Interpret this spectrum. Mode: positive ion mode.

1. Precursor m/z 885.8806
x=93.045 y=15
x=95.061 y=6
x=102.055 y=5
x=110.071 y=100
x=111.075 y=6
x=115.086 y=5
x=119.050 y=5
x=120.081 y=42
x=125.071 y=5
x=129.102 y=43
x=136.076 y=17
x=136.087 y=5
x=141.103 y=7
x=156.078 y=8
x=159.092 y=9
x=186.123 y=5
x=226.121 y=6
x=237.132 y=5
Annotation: Small ions: 141.103 C7H13N2O+, 136.076 C8H10NO+, 129.102 C6H13N2O+, 120.081 C8H10N+, 115.086 C5H11N2O+, 110.071 C5H8N3+, 95.061 C5H7N2+, 93.045 C5H5N2+. Often a marker: 136.076 (tyrosine immonium), 120.081 (phenylalanine immonium), 110.071 (histidine immonium); isomers are possible. Formula: undetermined. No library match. The spectrum may be mixed. Retention time: 965 s. Collision energy 50.

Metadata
Sample origin: Homo sapiens (uninfected)
MS platform: Thermo Orbitrap Exploris 240
Sample metadata: material: red blood cells; time: 8 h; health: uninfected; treatment: vehicle (DMSO); chromatography: HILIC; Atlantis Premier BEH Z-HILIC (100 x 2.1mm, 1.7um)
Dataset: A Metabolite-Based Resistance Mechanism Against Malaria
